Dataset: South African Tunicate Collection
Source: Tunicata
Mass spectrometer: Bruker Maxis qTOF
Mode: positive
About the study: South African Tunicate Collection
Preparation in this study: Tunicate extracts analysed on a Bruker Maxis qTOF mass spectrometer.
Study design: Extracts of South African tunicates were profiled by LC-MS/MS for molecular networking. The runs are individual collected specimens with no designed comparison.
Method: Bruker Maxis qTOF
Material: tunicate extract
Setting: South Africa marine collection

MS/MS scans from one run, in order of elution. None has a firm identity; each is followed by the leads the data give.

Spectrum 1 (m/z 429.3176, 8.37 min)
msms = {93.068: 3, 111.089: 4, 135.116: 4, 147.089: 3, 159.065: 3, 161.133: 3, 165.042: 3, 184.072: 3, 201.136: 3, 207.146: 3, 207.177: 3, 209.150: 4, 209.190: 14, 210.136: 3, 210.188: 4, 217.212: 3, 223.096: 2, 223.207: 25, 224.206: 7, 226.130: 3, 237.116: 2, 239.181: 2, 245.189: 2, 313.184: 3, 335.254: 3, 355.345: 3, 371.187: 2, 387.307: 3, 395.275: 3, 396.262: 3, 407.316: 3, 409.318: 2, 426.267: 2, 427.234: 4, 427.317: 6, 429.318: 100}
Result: Precursor loses C2H2O to 387.307. Low-mass fragments fit 161.133 C12H17+.

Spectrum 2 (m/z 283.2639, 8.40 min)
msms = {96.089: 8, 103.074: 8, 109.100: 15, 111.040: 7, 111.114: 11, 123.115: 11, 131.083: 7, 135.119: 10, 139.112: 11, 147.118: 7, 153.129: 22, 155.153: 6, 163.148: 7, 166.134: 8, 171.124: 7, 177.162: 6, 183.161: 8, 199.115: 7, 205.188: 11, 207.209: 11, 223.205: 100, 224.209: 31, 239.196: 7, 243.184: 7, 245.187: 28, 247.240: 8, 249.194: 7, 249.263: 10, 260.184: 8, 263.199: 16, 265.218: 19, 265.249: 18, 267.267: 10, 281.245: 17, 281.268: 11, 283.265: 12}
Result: Best ion formula, uncertain: C18H35O2+. Much of the strong signal is not assigned to this ion.

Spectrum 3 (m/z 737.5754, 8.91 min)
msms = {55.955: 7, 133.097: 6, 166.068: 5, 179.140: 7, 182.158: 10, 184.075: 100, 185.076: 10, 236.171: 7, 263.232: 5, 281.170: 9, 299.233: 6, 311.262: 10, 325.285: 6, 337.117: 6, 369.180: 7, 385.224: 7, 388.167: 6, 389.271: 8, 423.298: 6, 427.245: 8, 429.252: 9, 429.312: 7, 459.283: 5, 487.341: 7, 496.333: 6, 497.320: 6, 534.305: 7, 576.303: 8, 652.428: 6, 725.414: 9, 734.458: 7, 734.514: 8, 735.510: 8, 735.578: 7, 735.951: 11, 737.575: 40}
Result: Best ion formula, uncertain: C39H82N2O8P+. This scan alone may not settle the call. (p = 0.59).
Assigned peaks: 737.575 = C39H82N2O8P+ (precursor); 487.341 = C23H52O8P+; 459.283 = C19H44N2O8P+; 429.312 = C19H46N2O6P+; 427.245 = C19H40O8P+; 325.285 = C19H37N2O2+; 299.233 = C16H31N2O3+; 263.232 = C13H31N2O3+; 179.140 = C7H19N2O3+; 133.097 = C5H13N2O2+

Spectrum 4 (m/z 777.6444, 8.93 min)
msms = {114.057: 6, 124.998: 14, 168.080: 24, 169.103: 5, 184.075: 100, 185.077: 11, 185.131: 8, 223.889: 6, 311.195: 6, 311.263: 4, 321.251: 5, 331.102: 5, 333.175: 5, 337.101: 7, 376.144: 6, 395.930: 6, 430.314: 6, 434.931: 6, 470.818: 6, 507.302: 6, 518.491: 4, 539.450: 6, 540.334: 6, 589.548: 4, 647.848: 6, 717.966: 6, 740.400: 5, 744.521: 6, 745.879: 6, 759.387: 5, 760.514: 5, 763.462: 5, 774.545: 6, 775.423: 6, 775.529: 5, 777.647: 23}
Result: A weak lead: PC O-35:1, C43H86NO7P, [M+NH4]+. (p = 0.58).
Assigned peaks: 777.647 = C43H90N2O7P+ (precursor); 168.080 = C12H10N+; 124.998 = C4HN2O3+

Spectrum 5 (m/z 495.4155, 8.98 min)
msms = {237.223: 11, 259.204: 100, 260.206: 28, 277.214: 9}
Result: Candidate ion formulas, none certain: C29H55N2O4+, score 0.28.

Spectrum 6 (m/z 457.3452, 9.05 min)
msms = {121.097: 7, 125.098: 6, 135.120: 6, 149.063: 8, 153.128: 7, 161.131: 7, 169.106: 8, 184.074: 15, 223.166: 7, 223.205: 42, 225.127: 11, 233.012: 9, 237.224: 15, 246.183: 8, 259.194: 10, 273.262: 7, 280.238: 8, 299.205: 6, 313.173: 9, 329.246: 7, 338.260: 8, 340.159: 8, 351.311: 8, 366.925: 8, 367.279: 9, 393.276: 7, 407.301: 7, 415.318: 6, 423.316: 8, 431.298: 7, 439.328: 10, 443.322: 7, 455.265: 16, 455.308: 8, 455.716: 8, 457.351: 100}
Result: Low-mass fragments fit 153.128 C10H17O+.

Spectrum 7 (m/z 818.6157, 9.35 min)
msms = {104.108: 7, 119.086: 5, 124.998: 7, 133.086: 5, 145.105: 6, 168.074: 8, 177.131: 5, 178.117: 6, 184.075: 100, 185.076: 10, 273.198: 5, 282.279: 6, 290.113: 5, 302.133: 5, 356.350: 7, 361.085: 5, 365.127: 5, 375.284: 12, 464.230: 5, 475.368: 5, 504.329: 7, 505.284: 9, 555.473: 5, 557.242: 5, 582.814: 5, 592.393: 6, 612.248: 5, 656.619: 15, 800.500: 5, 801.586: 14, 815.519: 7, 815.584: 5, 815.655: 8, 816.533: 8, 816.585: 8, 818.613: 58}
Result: Low-mass fragments fit 119.086 C9H11+, 104.108 C5H14NO+.

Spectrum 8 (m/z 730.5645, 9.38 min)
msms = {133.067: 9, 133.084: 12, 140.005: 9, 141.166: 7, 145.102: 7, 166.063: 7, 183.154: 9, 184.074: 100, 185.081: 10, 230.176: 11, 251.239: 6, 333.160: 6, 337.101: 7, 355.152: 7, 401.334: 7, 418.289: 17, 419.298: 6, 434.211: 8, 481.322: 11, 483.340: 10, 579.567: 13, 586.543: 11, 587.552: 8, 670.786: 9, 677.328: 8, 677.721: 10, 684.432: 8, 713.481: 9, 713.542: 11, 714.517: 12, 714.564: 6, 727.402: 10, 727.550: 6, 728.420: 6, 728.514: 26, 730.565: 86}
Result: Precursor loses NH3 to 713.542. Low-mass fragments fit 145.102 C11H13+.

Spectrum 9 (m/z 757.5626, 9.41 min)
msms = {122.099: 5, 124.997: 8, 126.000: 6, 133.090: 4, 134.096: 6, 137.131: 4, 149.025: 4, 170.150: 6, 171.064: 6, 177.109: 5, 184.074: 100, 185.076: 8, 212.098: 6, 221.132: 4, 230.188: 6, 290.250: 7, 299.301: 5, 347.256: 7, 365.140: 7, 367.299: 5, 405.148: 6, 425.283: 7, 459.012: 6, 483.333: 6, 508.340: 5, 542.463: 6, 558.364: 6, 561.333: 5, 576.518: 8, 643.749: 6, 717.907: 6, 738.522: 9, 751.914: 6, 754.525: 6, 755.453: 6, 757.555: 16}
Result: A weak lead: SM 40:7;O2, C45H79N2O6P, [M+H-H2O]+. (p = 0.58).
Assigned peaks: 576.518 = C40H66NO+; 483.333 = C26H48N2O4P+; 290.250 = C19H32NO+; 137.131 = C10H17+; 134.096 = C9H12N+

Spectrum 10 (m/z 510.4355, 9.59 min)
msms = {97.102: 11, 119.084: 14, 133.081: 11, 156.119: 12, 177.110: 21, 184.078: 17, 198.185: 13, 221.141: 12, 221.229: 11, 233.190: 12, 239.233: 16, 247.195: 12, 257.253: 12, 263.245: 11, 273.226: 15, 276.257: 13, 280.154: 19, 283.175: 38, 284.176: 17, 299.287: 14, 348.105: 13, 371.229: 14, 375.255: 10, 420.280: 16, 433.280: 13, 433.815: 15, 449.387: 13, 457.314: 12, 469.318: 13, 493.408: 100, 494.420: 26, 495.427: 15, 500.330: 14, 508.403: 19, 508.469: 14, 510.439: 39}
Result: Precursor loses NH3 to 493.408. Low-mass fragments fit 97.102 C7H13+.

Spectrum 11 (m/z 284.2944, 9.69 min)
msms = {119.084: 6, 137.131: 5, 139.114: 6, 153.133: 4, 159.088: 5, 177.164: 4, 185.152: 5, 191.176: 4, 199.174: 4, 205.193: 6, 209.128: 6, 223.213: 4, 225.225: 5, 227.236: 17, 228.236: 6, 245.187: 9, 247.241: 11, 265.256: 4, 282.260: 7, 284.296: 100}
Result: Best ion formula, uncertain: C18H38NO+.

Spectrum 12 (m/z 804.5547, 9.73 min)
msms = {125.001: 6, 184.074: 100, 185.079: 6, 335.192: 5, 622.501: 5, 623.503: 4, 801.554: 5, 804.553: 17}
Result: Ion C46H79NO8P+, likely [M+H]+ of C46H78NO8P; structure open. (p = 0.84).
Assigned peaks: 804.553 = C46H79NO8P+ (precursor); 125.001 = C2H6O4P+

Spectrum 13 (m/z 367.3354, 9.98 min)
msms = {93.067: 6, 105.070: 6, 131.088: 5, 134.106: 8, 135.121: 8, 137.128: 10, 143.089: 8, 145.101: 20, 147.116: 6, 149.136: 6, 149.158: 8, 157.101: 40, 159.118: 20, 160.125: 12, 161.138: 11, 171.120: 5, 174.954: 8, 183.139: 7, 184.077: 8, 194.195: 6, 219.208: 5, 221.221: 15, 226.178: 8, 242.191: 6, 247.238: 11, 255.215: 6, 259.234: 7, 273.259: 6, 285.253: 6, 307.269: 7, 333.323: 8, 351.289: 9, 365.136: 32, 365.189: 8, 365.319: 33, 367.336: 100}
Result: Low-mass fragments fit 159.118 C12H15+, 145.101 C11H13+, 105.070 C8H9+.

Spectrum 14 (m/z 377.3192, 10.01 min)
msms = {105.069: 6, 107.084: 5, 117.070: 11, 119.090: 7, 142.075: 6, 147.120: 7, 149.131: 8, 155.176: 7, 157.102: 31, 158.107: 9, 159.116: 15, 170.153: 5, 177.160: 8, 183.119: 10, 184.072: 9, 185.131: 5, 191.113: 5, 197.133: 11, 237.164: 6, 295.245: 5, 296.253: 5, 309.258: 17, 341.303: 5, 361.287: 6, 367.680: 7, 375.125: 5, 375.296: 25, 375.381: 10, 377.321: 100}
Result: Precursor loses C5H8 to 309.258. Low-mass fragments fit 157.102 C12H13+.

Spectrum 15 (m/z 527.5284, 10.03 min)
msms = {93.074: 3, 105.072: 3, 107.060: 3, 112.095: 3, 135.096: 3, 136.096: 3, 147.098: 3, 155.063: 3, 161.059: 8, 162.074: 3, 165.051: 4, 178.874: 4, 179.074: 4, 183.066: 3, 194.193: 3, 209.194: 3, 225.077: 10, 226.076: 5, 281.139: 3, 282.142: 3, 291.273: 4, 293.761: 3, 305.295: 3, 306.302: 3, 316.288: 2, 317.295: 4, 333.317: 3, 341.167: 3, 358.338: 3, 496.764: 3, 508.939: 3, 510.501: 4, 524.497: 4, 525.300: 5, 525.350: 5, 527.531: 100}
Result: Precursor loses NH3 to 510.501. Low-mass fragments fit 107.060 C6H7N2+.

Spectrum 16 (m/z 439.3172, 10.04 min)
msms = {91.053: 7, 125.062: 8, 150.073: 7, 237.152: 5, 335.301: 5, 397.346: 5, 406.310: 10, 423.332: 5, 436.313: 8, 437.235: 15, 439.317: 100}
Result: Best ion formula, uncertain: C24H43N2O5+.
